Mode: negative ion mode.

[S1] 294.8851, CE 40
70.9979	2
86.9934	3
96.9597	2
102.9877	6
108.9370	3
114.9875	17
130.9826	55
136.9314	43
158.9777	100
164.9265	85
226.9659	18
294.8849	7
Likely inorganic or metal-containing ion. The spectrum may be mixed. RT = 689 s

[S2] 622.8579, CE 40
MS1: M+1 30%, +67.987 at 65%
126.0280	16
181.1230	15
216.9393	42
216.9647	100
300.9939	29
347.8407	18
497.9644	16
Likely inorganic or metal-containing ion. RT = 689 s

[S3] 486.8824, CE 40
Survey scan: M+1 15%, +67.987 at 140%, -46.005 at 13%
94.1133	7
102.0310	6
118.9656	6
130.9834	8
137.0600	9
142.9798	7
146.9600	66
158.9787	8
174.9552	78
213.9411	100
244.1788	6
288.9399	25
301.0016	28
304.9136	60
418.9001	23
Likely inorganic or metal-containing ion. RT = 688 s

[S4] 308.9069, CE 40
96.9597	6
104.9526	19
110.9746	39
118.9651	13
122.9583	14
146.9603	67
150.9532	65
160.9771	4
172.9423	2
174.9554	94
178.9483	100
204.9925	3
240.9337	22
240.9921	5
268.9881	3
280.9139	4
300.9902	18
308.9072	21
Likely inorganic or metal-containing ion. The spectrum may be mixed. RT = 689 s

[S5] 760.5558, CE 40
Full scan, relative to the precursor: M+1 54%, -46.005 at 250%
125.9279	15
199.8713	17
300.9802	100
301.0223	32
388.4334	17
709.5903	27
Best ion formula, uncertain: C41H78NO11-. Another ion of the same compound would help confirm this. Much of the strong signal is not assigned to this ion. RT = 690 s

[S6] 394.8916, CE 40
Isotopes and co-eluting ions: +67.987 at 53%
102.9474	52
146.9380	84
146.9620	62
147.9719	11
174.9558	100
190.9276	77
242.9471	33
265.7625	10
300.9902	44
Likely inorganic or metal-containing ion. RT = 689 s

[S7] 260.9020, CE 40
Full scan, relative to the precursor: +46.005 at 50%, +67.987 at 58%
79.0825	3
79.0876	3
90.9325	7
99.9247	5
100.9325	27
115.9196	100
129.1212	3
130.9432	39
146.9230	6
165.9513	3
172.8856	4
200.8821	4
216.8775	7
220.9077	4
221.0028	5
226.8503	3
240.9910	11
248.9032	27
Likely inorganic or metal-containing ion. RT = 689 s

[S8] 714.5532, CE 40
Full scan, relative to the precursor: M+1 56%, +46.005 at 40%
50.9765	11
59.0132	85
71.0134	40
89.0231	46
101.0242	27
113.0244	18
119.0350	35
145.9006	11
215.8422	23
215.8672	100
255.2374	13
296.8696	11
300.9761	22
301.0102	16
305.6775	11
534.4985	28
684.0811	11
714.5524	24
Fragments: 89.0231 C3H5O3-, 71.0134 C3H3O2-, 59.0132 C2H3O2-. Best ion formula, uncertain: C40H76NO9-. RT = 689 s

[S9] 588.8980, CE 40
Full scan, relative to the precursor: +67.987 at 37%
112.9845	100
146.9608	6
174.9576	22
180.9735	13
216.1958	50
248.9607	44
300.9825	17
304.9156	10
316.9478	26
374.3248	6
Likely inorganic or metal-containing ion. RT = 689 s

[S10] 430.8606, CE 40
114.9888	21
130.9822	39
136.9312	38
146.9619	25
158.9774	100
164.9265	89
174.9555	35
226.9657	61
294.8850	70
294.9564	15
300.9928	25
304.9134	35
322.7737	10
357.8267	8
Likely inorganic or metal-containing ion. The spectrum may be mixed. RT = 689 s

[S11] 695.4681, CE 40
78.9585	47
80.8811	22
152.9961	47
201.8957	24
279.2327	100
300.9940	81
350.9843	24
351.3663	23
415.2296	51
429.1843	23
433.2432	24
Ion formula C39H68O8P-; adduct and structure open. The spectrum may be mixed. RT = 689 s

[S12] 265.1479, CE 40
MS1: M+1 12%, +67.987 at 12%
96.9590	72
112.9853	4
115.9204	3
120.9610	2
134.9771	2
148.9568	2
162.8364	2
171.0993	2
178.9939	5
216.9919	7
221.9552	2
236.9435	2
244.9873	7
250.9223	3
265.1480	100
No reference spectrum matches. Ranked ion formulas (unconfirmed): C12H25O4S- (score 0.09, explains 27%). RT = 689 s

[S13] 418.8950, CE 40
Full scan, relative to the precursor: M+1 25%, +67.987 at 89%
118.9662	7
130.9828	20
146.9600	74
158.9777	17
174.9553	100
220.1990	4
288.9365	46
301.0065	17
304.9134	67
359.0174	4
Likely inorganic or metal-containing ion. RT = 690 s

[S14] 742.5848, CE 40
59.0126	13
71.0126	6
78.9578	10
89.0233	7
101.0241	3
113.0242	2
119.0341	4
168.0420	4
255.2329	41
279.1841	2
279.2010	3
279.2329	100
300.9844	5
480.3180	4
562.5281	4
Assigned ions: 119.0341 C4H7O4-, 89.0233 C3H5O3-, 71.0126 C3H3O2-, 59.0126 C2H3O2-. Best ion formula, uncertain: C42H80NO9-. The spectrum may be mixed. RT = 688 s

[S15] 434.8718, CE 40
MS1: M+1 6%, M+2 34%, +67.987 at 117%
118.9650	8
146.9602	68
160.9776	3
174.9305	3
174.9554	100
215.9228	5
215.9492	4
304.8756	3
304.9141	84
Likely inorganic or metal-containing ion. RT = 689 s

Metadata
Sample origin: Triticum aestivum
Instrument: Thermo Q Exactive HF-X Orbitrap
Strain: Zhengmai 7698
Method: negative polarity, C18
Extract: 80% methanol
Material: grain
Run details: chromatography: Reversed phase; Thermo Hypersil GOLD C18 (100 x 2.1mm, 1.9um); cultivar: ZM7698
Project: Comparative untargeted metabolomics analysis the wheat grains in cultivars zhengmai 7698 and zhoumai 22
